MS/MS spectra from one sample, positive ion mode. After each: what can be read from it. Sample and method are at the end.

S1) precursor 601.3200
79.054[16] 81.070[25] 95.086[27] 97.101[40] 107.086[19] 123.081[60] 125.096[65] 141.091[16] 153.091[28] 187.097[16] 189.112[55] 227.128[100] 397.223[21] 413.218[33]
Likely formula C30H48O12 ([M+H]+, ion C30H49O12+). A better scan would help confirm this. Confidence 0.82. RT 212 s.
Fragment ions: 413.218 C21H33O8+; 397.223 C21H33O7+; 227.128 C12H19O4+; 189.112 C9H17O4+; 187.097 C9H15O4+; 153.091 C9H13O2+; 141.091 C8H13O2+; 107.086 C8H11+; 97.101 C7H13+; 95.086 C7H11+; 81.070 C6H9+; 79.054 C6H7+

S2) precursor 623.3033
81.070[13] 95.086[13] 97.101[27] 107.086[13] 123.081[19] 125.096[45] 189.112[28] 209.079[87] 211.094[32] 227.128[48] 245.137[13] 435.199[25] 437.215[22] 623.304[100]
Tentative composition C30H48NaO12+. Confidence 0.58. RT 212 s.
Fragment ions: 623.304 precursor; 227.128 C12H19O4+; 211.094 C9H16NaO4+; 209.079 C9H14NaO4+; 189.112 C9H17O4+; 107.086 C8H11+; 97.101 C7H13+; 95.086 C7H11+; 81.070 C6H9+

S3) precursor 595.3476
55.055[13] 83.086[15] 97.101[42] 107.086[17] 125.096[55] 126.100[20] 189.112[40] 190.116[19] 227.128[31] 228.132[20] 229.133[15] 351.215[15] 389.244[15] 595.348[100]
Tentative composition C32H51O10+. A better scan would help confirm this. Confidence 0.67. RT 212 s.
Fragment ions: 595.348 precursor; 351.215 C20H31O5+; 227.128 C12H19O4+; 189.112 C9H17O4+; 107.086 C8H11+; 97.101 C7H13+; 83.086 C6H11+; 55.055 C4H7+

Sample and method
Organism or sample type: Homo sapiens
MS platform: Q Exactive
Method: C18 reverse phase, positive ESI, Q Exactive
Material: arm skin swab
Extract: ethanol-water (9:1)
Accession: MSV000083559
